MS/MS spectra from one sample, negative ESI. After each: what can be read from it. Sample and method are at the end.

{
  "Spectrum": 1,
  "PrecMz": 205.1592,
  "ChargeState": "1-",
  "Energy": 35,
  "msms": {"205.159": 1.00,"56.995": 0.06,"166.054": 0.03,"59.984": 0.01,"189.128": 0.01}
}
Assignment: Best ion formula, uncertain: C14H21O-. A better scan would help confirm this. It comes off at 329 s.

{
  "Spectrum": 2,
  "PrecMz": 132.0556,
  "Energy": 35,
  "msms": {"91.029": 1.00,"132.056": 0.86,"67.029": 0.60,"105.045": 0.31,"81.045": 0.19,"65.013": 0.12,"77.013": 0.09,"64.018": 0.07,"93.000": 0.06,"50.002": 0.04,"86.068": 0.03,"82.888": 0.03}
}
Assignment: Best ion formula, uncertain: C7H6N3-. This spectrum alone may not be enough to confirm it. It comes off at 331 s.

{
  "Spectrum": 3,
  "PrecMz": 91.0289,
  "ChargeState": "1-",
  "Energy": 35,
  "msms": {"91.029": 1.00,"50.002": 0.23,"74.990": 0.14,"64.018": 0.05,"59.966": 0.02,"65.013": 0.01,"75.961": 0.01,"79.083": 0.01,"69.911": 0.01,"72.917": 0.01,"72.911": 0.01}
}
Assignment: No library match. No formula scored well. Precursor loses HCN to 64.018. By mass alone: 64.018 C4H2N-. It comes off at 333 s.

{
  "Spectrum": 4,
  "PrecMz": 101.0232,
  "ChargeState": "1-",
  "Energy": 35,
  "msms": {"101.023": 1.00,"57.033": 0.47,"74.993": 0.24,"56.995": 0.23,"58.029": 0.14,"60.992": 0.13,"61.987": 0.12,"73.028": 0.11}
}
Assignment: Assigned ions: 73.028 C3H5O2-, 60.992 CHO3-, 57.033 C3H5O-. Composition C4H5O3-; not identified further. The spectrum may be mixed. It comes off at 334 s.

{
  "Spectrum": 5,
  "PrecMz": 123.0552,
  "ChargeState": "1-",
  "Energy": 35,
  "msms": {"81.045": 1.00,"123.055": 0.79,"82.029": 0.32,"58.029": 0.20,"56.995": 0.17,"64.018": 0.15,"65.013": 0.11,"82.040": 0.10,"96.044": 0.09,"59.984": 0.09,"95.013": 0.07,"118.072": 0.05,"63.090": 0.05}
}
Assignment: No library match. No formula scored well. Precursor loses C2H2O to 81.045. By mass alone: 82.029 C4H4NO-, 81.045 C4H5N2-. The spectrum may be mixed. It comes off at 335 s.

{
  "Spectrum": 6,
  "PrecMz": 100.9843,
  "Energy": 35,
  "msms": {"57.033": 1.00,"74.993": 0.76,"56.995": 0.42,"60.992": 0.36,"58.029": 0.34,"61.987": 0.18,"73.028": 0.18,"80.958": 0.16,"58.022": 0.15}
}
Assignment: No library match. No formula scored well. Precursor loses CO2 to 56.995. The spectrum may be mixed. It comes off at 336 s.

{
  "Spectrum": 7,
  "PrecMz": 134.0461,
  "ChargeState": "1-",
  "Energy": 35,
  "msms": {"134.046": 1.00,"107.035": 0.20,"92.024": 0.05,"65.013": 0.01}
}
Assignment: Likely Adenine, Nc1nc[nH]c2ncnc1-2 (C5H5N5, [M-H]-). A better scan would help confirm this. It comes off at 337 s.
Chance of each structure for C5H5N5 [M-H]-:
- Adenine, Nc1nc[nH]c2ncnc1-2: 87%
- not listed: 13%

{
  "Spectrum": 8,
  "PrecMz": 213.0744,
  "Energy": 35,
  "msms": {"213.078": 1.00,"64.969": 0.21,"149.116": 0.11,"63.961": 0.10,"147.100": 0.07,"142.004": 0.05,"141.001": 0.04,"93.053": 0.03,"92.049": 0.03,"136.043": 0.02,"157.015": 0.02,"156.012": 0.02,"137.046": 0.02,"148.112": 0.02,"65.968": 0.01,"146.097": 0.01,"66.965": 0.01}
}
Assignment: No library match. No formula scored well. By mass alone: 92.049 C6H6N-. The spectrum may be mixed. It comes off at 337 s.

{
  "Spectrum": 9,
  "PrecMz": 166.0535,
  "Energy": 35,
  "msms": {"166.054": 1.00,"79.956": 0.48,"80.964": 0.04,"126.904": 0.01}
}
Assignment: Reads as inorganic or metal-containing ion. A better scan would help confirm this. It comes off at 339 s.

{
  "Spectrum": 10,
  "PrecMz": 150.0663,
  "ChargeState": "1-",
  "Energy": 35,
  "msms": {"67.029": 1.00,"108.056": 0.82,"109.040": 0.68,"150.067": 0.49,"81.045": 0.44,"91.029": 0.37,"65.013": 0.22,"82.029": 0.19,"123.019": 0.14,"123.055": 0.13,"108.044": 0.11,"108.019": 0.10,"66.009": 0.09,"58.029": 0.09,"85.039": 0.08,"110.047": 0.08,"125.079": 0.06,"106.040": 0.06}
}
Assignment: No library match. Formula candidates: C7H8N3O- (90% of fragment height). Top candidate: [M-H]- of C7H9N3O. Precursor loses HCN to 123.055, C2H2O to 108.056, C3H6 to 108.019. By mass alone: 109.040 C5H5N2O-, 91.029 C5H3N2-, 82.029 C4H4NO-, 81.045 C4H5N2-, 67.029 C3H3N2-, 58.029 C2H4NO-. It comes off at 339 s.

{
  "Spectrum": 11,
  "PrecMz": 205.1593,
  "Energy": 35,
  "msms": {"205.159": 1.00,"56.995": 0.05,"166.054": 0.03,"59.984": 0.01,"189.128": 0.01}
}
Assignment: Best ion formula, uncertain: C14H21O-. A better scan would help confirm this. It comes off at 341 s.

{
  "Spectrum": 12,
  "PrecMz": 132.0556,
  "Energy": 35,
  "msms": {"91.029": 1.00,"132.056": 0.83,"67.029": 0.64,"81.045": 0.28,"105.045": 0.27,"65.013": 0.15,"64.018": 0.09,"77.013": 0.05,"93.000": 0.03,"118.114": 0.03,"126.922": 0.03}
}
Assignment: Best ion formula, uncertain: C7H6N3-. This spectrum alone may not be enough to confirm it. It comes off at 342 s.

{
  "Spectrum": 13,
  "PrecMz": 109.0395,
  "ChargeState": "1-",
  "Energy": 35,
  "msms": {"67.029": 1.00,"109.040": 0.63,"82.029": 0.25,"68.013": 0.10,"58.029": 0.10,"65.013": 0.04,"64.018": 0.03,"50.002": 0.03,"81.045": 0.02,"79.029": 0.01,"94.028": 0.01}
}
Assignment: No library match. No formula scored well. Precursor loses HCN to 82.029, C2H2O to 67.029. By mass alone: 82.029 C4H4NO-, 68.013 C3H2NO-, 67.029 C3H3N2-. It comes off at 344 s.

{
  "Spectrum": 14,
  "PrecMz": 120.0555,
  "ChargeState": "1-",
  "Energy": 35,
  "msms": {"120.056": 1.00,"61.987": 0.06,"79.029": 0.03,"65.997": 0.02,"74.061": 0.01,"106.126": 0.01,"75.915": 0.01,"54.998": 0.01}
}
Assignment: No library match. No formula scored well. By mass alone: 79.029 C4H3N2-, 74.061 C3H8NO-. It comes off at 345 s.

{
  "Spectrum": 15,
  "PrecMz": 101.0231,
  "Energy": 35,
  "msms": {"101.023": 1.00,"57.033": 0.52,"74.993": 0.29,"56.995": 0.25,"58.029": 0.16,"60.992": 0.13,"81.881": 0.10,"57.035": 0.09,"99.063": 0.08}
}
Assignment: Best ion formula, uncertain: C4H5O3-. The spectrum may be mixed. It comes off at 346 s.

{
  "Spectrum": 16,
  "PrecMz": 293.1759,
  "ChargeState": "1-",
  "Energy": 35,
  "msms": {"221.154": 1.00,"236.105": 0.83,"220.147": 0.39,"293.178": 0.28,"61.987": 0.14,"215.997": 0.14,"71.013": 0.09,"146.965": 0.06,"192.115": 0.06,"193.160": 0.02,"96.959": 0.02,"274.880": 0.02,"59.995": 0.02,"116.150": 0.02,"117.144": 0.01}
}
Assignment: Composition C17H25O4-; not identified further. A better scan would help confirm this. It comes off at 347 s.

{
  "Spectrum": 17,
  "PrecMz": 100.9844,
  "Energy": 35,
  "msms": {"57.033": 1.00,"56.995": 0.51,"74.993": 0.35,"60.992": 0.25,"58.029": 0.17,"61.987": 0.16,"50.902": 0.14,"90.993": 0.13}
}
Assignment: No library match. No formula scored well. Precursor loses CO2 to 56.995. The spectrum may be mixed. It comes off at 347 s.

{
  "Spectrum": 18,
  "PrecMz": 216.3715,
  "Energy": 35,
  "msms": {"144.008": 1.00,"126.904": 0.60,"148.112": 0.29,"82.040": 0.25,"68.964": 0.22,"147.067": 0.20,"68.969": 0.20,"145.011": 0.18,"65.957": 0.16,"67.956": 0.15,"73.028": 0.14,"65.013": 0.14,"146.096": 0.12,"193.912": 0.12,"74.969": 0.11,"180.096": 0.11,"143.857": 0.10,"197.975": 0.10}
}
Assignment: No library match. No formula scored well. It comes off at 348 s.

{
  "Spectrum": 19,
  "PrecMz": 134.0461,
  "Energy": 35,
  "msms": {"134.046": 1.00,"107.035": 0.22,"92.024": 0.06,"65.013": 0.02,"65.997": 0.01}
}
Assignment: Composition C5H4N5-; not identified further. A better scan would help confirm this. It comes off at 348 s.

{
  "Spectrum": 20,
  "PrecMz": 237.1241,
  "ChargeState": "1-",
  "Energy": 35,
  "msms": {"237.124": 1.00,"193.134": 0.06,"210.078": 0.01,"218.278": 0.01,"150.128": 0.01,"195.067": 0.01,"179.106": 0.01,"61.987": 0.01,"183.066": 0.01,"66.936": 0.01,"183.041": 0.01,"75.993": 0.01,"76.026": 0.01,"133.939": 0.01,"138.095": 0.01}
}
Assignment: Composition C12H17N2O3-; not identified further. A better scan would help confirm this. It comes off at 349 s.

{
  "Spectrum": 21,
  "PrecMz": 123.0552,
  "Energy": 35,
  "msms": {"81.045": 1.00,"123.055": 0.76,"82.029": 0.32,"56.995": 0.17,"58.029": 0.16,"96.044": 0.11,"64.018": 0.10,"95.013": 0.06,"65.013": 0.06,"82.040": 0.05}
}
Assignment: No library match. No formula scored well. Precursor loses C2H2O to 81.045. By mass alone: 82.029 C4H4NO-, 81.045 C4H5N2-. The spectrum may be mixed. It comes off at 349 s.

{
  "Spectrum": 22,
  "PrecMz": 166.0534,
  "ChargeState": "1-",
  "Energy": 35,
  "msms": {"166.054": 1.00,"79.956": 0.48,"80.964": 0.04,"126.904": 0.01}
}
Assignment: Reads as inorganic or metal-containing ion. A better scan would help confirm this. It comes off at 350 s.

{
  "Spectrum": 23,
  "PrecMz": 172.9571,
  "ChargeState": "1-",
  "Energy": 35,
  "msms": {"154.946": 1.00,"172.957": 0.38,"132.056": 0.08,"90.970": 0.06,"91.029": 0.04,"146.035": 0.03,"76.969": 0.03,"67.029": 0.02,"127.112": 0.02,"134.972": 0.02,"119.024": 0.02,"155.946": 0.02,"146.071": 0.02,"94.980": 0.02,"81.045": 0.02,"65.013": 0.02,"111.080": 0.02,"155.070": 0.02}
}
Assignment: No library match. Formula candidates: C5H2ClN2OS- (35% of fragment height). It comes off at 350 s.

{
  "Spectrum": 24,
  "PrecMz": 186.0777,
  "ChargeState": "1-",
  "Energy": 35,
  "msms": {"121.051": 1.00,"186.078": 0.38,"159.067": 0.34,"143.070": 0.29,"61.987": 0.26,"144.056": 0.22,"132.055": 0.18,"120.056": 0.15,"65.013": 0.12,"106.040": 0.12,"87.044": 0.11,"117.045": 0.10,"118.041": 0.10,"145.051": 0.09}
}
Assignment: Best ion formula, uncertain: C9H8N5-. It comes off at 351 s.

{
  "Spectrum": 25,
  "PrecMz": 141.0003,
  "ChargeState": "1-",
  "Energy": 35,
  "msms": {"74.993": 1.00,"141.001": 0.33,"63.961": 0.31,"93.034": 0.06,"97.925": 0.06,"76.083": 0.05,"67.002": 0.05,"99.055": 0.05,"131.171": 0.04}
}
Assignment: Best ion formula, uncertain: C6H5O2S-. A better scan would help confirm this. Much of the strong signal is not assigned to this ion. It comes off at 352 s.

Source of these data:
Mass spectrometer: Q Exactive
Sample metadata: run type: standard; method: HILIC negative mode DDA; material: standard mix of compounds in water; sample source: Standards; chromatography: HILIC; SeQuant ZIC- pHILIC (150 x 2.1mm,5um)
Data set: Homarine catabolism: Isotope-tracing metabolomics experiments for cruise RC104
